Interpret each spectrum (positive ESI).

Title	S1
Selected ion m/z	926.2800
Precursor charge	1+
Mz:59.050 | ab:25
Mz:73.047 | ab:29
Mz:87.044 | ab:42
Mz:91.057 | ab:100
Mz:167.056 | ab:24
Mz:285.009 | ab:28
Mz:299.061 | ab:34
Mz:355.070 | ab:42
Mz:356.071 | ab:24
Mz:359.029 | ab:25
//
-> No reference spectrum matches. No confident formula. By mass alone: 87.044 C4H7O2+, 59.050 C3H7O+. It comes off at 441 s.

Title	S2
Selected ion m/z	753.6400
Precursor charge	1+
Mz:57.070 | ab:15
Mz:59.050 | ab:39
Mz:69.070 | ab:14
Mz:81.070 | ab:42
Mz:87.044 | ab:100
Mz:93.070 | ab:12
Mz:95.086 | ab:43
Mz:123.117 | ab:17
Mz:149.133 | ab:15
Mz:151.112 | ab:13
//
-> Tentative composition C49H85O5+. Estimated probability 0.55. It comes off at 452 s.
Peaks: 57.070 C4H9+ | 59.050 C3H7O+ | 69.070 C5H9+ | 81.070 C6H9+ | 87.044 C4H7O2+ | 93.070 C7H9+ | 95.086 C7H11+ | 123.117 C9H15+ | 149.133 C11H17+ | 151.112 C10H15O+

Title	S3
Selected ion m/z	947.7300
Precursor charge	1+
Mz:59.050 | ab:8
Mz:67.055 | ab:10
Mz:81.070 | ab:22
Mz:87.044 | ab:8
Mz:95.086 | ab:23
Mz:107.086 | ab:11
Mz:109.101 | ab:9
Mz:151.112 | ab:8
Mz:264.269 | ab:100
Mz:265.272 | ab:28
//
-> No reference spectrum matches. No confident formula. By mass alone: 151.112 C10H15O+, 109.101 C8H13+, 107.086 C8H11+, 95.086 C7H11+, 87.044 C4H7O2+, 81.070 C6H9+, 67.055 C5H7+, 59.050 C3H7O+. It comes off at 456 s.

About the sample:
Organism: Homo sapiens
MS platform: Q Exactive
Preparation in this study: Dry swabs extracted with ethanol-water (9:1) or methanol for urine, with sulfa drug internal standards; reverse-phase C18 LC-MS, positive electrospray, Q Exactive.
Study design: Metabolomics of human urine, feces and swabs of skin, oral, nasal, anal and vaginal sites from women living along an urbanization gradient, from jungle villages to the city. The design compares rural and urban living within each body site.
Sample metadata: material: vagina; method: C18 positive ESI, Q Exactive; clinical group: healthy; extract: ethanol-water (9:1)
Dataset: Amerindians UrbanizationGradient
Keywords: feces, urine, skin, urban
Accession: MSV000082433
